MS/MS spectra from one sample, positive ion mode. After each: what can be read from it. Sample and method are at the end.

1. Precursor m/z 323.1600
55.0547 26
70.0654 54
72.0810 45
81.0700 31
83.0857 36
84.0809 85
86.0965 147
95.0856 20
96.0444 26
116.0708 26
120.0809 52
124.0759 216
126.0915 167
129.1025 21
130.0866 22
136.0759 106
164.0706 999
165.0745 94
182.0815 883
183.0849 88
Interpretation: Tentative composition C16H23N2O5+. A better scan would help confirm this. Retention 146 s.
Fragment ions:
- 70.0654 C4H8N+
- 72.0810 C4H10N+
- 84.0809 C5H10N+
- 86.0965 C5H12N+
- 120.0809 C8H10N+
- 124.0759 C7H10NO+
- 126.0915 C7H12NO+
- 136.0759 C8H10NO+
- 164.0706 C9H10NO2+
- 182.0815 C9H12NO3+

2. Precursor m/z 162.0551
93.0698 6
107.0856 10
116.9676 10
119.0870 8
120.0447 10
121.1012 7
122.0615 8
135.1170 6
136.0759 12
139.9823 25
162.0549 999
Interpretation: Tentative composition C9H8NO2+. Retention 147 s.

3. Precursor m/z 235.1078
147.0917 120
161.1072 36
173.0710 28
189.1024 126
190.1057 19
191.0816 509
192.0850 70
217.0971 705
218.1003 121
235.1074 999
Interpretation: [M+H]+ of C12H14N2O3; best candidate, uncertain: 4-(2-hydroxyethyl)-6,7-dimethyl-1H-quinoxaline-2,3-dione, Cc1cc2[nH]c(=O)c(=O)n(CCO)c2cc1C. Retention 149 s.
Fragment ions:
- 147.0917 C9H11N2+ (C3H4O3 lost)
- 161.1072 C10H13N2+ (C2H2O3 lost)
- 189.1024 C11H13N2O+ (CH2O2 lost)
- 191.0816 C10H11N2O2+ (C2H4O lost)
- 217.0971 C12H13N2O2+ (H2O lost)
- 235.1074 C12H15N2O3+ (precursor)
Possible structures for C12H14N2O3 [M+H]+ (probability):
- 4-(2-hydroxyethyl)-6,7-dimethyl-1H-quinoxaline-2,3-dione, Cc1cc2[nH]c(=O)c(=O)n(CCO)c2cc1C, p=0.56
- not listed, p=0.44

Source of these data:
Source: Mus musculus
MS platform: Q-Exactive
Study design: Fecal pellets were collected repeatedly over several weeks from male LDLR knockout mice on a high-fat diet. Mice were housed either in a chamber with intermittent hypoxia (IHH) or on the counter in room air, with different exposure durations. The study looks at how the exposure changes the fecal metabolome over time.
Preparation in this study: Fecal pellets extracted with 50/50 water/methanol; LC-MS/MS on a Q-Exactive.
Run details: setting: On counter; medium: high-fat diet; extract: 50/50 water/methanol; genotype: LDLR knockout; time: collection 1; material: feces; latitude and longitude as deposited: 32.84 N, 117.26 W; treatment: room air control; dose: 8 weeks; cage: 3
Project: Mouse Fecal Metabolites
